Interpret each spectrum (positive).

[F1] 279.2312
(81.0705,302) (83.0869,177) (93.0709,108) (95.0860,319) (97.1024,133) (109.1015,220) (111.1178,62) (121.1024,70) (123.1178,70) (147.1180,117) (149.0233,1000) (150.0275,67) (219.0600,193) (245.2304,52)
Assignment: Ion formula C18H31O2+; adduct and structure open. This scan alone may not settle the call. Observed at 29 s.

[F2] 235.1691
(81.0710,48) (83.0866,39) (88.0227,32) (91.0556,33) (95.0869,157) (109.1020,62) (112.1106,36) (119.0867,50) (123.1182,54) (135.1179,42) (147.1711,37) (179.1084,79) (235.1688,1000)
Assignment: Precursor loses C4H8 to 179.1084. Peaks explained: 135.1179 C10H15+, 109.1020 C8H13+, 83.0866 C6H11+. Ion formula probably C15H23O2+. Observed at 29 s.

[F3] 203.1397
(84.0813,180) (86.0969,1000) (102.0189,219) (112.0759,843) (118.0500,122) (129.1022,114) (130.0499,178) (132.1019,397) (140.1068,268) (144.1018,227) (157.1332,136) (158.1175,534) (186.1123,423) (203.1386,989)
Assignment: Precursor loses C3H9NO2 to 112.0759. Ion C9H19N2O3+, likely [M+H]+ of C9H18N2O3; structure open. Observed at 30 s.

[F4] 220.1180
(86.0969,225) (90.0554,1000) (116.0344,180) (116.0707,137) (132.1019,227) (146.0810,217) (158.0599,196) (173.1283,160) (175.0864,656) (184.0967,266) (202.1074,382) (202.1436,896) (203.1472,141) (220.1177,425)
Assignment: Precursor loses H2O to 202.1074, 2 H2O to 184.0967. Assigned ions: 202.1074 C9H16NO4+, 184.0967 C9H14NO3+, 132.1019 C6H14NO2+, 90.0554 C3H8NO2+. Likely pantothenic acid, CC(C)(CO)C(O)C(=O)NCCC(=O)O (C9H17NO5, [M+H]+). Observed at 33 s.
Possible structures for C9H17NO5 [M+H]+ (probability): pantothenic acid, CC(C)(CO)C(O)C(=O)NCCC(=O)O: 90%; none of these: 10%

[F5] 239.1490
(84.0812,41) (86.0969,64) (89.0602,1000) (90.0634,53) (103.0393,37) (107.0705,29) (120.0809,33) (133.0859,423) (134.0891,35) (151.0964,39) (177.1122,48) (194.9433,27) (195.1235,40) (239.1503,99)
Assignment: Likely pentaethylene glycol, OCCOCCOCCOCCOCCO (C10H22O6, [M+H]+). Class: Organooxygen compounds. Observed at 34 s.
Possible structures for C10H22O6 [M+H]+ (probability): pentaethylene glycol, OCCOCCOCCOCCOCCO: 88%; none of these: 12%

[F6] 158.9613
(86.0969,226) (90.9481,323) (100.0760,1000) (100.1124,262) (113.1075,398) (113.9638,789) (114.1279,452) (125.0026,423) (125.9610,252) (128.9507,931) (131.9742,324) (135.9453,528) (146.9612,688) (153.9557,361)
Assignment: Reads as inorganic or metal-containing ion. Observed at 37 s.

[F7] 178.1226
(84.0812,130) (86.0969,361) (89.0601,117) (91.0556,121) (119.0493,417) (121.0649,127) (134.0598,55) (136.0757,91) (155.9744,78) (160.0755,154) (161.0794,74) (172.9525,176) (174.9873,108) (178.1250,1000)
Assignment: Precursor loses C3H6 to 136.0757, C3H9N to 119.0493. Small ions: 86.0969 C5H12N+, 84.0812 C5H10N+. Commonly read as 86.0969 (leucine or isoleucine immonium), 84.0812 (lysine or pipecolate immonium), though other structures fit. No confident formula. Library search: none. Observed at 38 s.

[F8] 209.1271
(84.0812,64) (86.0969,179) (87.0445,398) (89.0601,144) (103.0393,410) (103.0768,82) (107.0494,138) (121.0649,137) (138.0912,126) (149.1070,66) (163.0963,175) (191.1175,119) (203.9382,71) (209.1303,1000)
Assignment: Precursor loses H2O to 191.1175, C2H4O2 to 149.1070. Small ions: 89.0601 C4H9O2+, 87.0445 C4H7O2+, 86.0969 C5H12N+. Commonly read as 89.0601 (polyethylene glycol unit), 86.0969 (leucine or isoleucine immonium), though other structures fit. No confident formula. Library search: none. Observed at 39 s.

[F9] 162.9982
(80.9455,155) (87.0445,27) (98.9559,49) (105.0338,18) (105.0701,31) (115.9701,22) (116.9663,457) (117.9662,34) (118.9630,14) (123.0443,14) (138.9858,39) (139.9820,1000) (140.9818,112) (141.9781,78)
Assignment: Reads as inorganic or metal-containing ion. Observed at 39 s.

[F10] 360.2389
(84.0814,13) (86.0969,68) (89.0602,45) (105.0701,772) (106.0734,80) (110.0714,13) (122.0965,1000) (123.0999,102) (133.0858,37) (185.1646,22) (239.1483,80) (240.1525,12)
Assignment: Fragment formulas: 239.1483 C10H23O6+, 105.0701 C8H9+, 89.0602 C4H9O2+. Ion formula probably C18H34NO6+. Observed at 40 s.

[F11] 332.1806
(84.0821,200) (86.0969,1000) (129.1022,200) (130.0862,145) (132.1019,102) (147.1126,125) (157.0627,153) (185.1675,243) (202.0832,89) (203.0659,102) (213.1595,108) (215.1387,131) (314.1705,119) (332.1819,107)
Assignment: Precursor loses H2O to 314.1705, C8H13NO5 to 129.1022. Main product ions: 314.1705 C14H24N3O5+, 215.1387 C10H19N2O3+, 147.1126 C6H15N2O2+, 130.0862 C6H12NO2+, 129.1022 C6H13N2O+, 86.0969 C5H12N+. Ion formula probably C14H26N3O6+. Observed at 40 s.
Possible structures for C14H25N3O6 [M+H]+ (probability): Ile-Glu-Ala, CCC(C)C(N)C(=O)NC(CCC(=O)O)C(=O)NC(C)C(=O)O: 6%; Ile-Ala-Glu, CCC(C)C(N)C(=O)NC(C)C(=O)NC(CCC(=O)O)C(=O)O: 6%; none of these: 88%

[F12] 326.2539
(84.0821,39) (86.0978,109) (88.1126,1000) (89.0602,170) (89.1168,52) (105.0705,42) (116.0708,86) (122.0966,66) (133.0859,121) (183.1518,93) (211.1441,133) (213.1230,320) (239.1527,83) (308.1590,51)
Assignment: Small ions: 116.0708 C5H10NO2+, 89.0602 C4H9O2+, 88.1126 C5H14N+. Commonly read as 89.0602 (polyethylene glycol unit), though other structures fit. No confident formula. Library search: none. Observed at 43 s.

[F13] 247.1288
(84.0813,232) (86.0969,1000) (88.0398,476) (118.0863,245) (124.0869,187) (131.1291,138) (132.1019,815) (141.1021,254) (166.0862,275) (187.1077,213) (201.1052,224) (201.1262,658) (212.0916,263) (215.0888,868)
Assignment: Precursor loses H2O + NH3 to 212.0916, C2H4O2 to 187.1077, C5H7NO3 to 118.0863. Assigned ions: 212.0916 C10H14NO4+, 166.0862 C9H12NO2+, 141.1021 C7H13N2O+, 132.1019 C6H14NO2+, 88.0398 C3H6NO2+, 86.0969 C5H12N+. Ion C10H19N2O5+, likely [M+H]+ of C10H18N2O5; structure open. Observed at 44 s.
Possible structures for C10H18N2O5 [M+H]+ (probability): aspartylleucine, CC(C)CC(NC(=O)C(N)CC(=O)O)C(=O)O: 30%; Asp-Ile, CCC(C)C(NC(=O)C(N)CC(=O)O)C(=O)O: 23%; none of these: 47%

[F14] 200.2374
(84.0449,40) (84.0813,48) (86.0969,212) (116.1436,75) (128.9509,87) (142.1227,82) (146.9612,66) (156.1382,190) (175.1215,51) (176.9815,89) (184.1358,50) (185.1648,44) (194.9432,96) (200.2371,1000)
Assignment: Reads as inorganic or metal-containing ion. This scan alone may not settle the call. Observed at 44 s.

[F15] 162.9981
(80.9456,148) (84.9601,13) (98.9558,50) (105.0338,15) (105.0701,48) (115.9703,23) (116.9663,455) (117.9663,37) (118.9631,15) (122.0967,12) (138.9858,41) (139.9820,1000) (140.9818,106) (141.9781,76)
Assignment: Reads as inorganic or metal-containing ion. Observed at 45 s.

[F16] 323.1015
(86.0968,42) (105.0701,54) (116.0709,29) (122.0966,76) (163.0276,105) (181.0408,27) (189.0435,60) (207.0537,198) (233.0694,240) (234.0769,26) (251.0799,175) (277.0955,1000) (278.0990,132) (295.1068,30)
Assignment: Reads as metal adduct ion. Observed at 46 s.

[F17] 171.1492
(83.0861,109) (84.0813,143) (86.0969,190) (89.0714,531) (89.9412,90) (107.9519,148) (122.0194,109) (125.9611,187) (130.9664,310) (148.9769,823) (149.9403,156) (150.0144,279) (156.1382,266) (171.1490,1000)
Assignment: Peaks explained: 89.0714 C3H9N2O+, 86.0969 C5H12N+. Ion formula probably C9H19N2O+. Observed at 47 s.

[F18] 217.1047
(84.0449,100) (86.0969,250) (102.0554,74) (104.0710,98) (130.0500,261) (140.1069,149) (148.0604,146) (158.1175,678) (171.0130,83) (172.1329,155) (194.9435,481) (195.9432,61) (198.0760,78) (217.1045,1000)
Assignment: Small ions: 86.0969 C5H12N+, 84.0449 C4H6NO+. Commonly read as 86.0969 (leucine or isoleucine immonium), though other structures fit. No confident formula. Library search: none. Observed at 47 s.

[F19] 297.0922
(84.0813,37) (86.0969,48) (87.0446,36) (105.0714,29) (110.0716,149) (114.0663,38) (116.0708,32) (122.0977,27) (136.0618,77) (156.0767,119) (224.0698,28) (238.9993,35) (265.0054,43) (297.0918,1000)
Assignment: Small ions: 156.0767 C6H10N3O2+, 114.0663 C4H8N3O+, 86.0969 C5H12N+. Commonly read as 86.0969 (leucine or isoleucine immonium), though other structures fit. No confident formula. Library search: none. Observed at 47 s.

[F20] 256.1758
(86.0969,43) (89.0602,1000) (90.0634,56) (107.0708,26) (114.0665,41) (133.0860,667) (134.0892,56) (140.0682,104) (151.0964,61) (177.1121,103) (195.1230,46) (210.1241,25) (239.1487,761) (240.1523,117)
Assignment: Likely pentaethylene glycol, OCCOCCOCCOCCOCCO (C10H22O6, [M+NH4]+). Class: Organooxygen compounds. Observed at 48 s.
Possible structures for C10H22O6 [M+NH4]+ (probability): pentaethylene glycol, OCCOCCOCCOCCOCCO: 90%; none of these: 10%

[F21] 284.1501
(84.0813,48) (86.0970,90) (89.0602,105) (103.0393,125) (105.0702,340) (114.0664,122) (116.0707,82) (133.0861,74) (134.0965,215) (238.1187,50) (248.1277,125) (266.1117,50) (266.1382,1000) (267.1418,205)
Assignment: Ion C14H22NO5+, likely [M+H]+ of C14H21NO5; structure open. Observed at 48 s.

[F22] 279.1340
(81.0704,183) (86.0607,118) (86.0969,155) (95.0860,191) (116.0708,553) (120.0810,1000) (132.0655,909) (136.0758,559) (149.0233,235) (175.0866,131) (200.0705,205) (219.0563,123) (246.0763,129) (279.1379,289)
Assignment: Ion C14H19N2O4+, likely [M+H]+ of C14H18N2O4; structure open. Class: Carboxylic acids and derivatives. This scan alone may not settle the call. Observed at 49 s.
Possible structures for C14H18N2O4 [M+H]+ (probability): tyrosyl-proline, NC(Cc1ccc(O)cc1)C(=O)N1CCCC1C(=O)O: 30%; none of these: 70%

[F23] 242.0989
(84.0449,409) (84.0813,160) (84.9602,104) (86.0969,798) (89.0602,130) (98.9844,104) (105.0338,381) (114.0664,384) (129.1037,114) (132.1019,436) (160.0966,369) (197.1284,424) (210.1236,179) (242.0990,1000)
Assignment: Small ions: 86.0969 C5H12N+, 84.0813 C5H10N+, 84.0449 C4H6NO+. Commonly read as 86.0969 (leucine or isoleucine immonium), 84.0813 (lysine or pipecolate immonium), 84.0449 (glutamate or glutamine fragment), though other structures fit. No confident formula. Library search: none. Observed at 49 s.

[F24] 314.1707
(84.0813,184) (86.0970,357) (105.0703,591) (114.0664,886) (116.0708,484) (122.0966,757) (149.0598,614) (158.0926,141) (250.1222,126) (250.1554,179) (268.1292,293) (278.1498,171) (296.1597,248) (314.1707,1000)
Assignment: Precursor loses 2 H2O to 278.1498, C2H6O to 268.1292, CH2O2 + H2O to 250.1554. Ion formula probably C14H24N3O5+. The call may need more than this one scan. Observed at 49 s.
Possible structures for C14H23N3O5 [M+H]+ (probability): Thr-Pro-Pro, CC(O)C(N)C(=O)N1CCCC1C(=O)N1CCCC1C(=O)O: 32%; none of these: 68%

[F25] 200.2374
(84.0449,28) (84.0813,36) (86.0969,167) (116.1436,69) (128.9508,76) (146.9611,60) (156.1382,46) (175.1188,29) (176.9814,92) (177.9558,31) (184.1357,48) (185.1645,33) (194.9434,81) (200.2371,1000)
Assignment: Reads as inorganic or metal-containing ion. This scan alone may not settle the call. Observed at 50 s.

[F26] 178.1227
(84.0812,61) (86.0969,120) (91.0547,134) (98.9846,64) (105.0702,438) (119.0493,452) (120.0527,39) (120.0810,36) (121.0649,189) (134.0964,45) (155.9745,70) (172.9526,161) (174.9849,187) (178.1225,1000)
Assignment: Precursor loses C3H9N to 119.0493. Main product ions: 121.0649 C8H9O+, 119.0493 C8H7O+, 105.0702 C8H9+, 91.0547 C7H7+. Ion C11H16NO+, likely [M+H]+ of C11H15NO; structure open. Observed at 50 s.

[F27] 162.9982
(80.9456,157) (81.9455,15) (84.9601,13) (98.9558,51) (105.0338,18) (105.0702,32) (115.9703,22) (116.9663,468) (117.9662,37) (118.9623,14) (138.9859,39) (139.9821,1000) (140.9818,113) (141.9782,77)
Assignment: Reads as inorganic or metal-containing ion. Observed at 50 s.

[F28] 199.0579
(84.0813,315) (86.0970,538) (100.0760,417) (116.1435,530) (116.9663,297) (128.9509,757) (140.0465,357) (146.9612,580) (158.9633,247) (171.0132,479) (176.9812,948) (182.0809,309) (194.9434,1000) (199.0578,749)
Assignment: No confident formula. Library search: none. Observed at 51 s.

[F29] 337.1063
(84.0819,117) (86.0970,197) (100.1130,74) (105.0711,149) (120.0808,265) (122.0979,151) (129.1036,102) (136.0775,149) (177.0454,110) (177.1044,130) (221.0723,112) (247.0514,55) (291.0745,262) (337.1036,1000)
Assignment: Small ions: 120.0808 C8H10N+, 100.1130 C6H14N+, 86.0970 C5H12N+. Commonly read as 120.0808 (phenylalanine immonium), 86.0970 (leucine or isoleucine immonium), though other structures fit. No confident formula. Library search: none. Observed at 51 s.

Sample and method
Organism or sample type: Homo sapiens
Acquired on: Q Exactive
Preparation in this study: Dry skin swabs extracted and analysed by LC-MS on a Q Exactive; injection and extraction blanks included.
Time: 16 days since placement
Material: skin swab, left hip (dry swab)
Clinical group: post rupture
Data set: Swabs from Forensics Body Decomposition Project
Tags: Corpse, Swab, Decomposition
